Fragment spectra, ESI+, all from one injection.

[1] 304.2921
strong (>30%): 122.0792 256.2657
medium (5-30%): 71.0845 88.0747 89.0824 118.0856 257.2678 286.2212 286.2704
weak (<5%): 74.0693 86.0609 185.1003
By mass alone: 118.0856 C5H12NO2+, 88.0747 C4H10NO+, 71.0845 C5H11+. Eluted at 1.9 min.

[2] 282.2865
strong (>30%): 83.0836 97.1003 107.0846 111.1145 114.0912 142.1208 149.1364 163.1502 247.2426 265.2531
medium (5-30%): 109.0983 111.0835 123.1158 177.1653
By mass alone: 97.1003 C7H13+, 83.0836 C6H11+. Eluted at 8.3 min.

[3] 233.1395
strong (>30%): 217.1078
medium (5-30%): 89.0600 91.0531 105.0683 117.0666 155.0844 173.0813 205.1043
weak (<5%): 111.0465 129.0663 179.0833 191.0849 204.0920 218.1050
Candidate ion formulas, none certain: C11H21O5+, score 0.50; C12H17N4O+, score 0.42. By mass alone: 89.0600 C4H9O2+. Eluted at 0.6 min.

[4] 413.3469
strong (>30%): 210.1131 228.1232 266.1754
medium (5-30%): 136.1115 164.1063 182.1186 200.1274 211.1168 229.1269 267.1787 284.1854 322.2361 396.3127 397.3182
Candidate ion formulas, none certain: C22H45N4O3+, score 0.09. Eluted at 10.0 min.

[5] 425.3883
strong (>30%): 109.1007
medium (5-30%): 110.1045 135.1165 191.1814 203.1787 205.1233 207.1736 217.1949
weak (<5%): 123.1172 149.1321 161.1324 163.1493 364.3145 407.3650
Candidate ion formulas, none certain: C29H49N2+, score 0.28. Eluted at 9.9 min.

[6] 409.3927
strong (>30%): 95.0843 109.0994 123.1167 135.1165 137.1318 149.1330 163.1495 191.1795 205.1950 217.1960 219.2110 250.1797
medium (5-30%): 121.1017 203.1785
No annotation. Eluted at 9.9 min.

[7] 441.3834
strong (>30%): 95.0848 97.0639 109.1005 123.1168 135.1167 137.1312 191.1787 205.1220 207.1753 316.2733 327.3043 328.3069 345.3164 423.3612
Candidate ion formulas, none certain: C29H49N2O+, score 0.39. Eluted at 9.9 min.

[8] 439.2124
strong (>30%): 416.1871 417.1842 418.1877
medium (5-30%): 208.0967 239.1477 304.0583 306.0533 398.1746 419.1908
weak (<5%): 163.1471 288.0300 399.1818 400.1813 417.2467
Best ion formula, uncertain: C24H32NaO6+. Another ion of the same compound would help confirm this. Eluted at 8.3 min.

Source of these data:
Organism or sample type: Euphorbia globosa
Mass spectrometer: Maxis II q-TOF
Preparation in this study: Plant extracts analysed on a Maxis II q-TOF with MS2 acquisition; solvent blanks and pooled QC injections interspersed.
Project: Various plant parts
Keywords: Euphorbia, LC-MS
MassIVE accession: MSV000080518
